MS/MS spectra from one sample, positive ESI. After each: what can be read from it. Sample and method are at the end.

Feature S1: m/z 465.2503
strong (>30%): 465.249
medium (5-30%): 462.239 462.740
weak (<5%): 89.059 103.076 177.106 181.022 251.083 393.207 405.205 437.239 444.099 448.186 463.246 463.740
Low-mass fragments fit 103.076 C5H11O2+, 89.059 C4H9O2+. Elutes at 229 s.

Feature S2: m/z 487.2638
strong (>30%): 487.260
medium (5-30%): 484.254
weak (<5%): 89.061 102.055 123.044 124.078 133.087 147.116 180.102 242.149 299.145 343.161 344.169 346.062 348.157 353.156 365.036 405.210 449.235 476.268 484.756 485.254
Low-mass fragments fit 102.055 C4H8NO2+, 89.061 C4H9O2+. Often a marker: 89.061 (polyethylene glycol unit); isomers are possible. Elutes at 231 s.

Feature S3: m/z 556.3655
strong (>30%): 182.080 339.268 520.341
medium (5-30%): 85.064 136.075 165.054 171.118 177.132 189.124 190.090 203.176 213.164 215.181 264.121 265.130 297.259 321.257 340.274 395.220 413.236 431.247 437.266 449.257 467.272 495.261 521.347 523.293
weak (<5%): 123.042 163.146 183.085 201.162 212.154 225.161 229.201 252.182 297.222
[M+H]+ of C33H49NO6; probably Tyr-DCA, CC(CCC(=O)NC(Cc1ccc(O)cc1)C(=O)O)C1CCC2C3CCC4CC(O)CCC4(C)C3CC(O)C12C or a near isomer. Class: Steroids and steroid derivatives. Elutes at 353 s.
Annotated peaks: 85.064: C5H9O+; 136.075: C8H10NO+; 165.054: C9H9O3+; 182.080: C9H12NO3+; 213.164: C16H21+; 252.182: C11H26NO5+; 297.222: C21H29O+; 297.259: C22H33+; 321.257: C24H33+; 339.268: C24H35O+; 395.220: C25H31O4+; 437.266: C28H37O4+; 520.341: C33H46NO4+ (2 H2O lost); 521.347: C33H47NO4+•
Structure candidates for C33H49NO6 [M+H]+, most likely first: Tyr-DCA, CC(CCC(=O)NC(Cc1ccc(O)cc1)C(=O)O)C1CCC2C3CCC4CC(O)CCC4(C)C3CC(O)C12C 0.34; Tyr-CDCA, CC(CCC(=O)NC(Cc1ccc(O)cc1)C(=O)O)C1CCC2C3C(O)CC4CC(O)CCC4(C)C3CCC12C 0.05; not listed 0.61

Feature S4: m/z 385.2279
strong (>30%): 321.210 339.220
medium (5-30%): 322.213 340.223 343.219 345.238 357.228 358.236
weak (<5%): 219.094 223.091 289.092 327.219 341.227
Neutral losses: CH2O2 to 339.220, CH2O2 + H2O to 321.210. Tentative formulas, best first: C18H33N4O3S+, score 0.13. Elutes at 456 s.

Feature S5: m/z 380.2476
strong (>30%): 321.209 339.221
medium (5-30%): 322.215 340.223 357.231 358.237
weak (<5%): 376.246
Tentative formulas, best first: C18H38NO5S+, score 0.22. Elutes at 456 s.

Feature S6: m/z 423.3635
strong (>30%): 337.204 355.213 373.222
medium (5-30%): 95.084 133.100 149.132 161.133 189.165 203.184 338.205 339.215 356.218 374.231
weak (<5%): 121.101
Best ion formula, uncertain: C30H47O+. This scan alone may not settle the call. Much of the strong signal is not assigned to this ion. Elutes at 463 s.

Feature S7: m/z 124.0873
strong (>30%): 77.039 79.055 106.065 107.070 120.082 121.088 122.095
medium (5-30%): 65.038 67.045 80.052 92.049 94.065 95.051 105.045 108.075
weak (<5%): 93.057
Best ion formula, uncertain: C6H10N3+. The call may need more than this one scan. Much of the strong signal is not assigned to this ion. Elutes at 782 s.

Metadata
Species: Homo sapiens
Mass spectrometer: maXis
Clinical group: Crohn's disease
Material: feces
Data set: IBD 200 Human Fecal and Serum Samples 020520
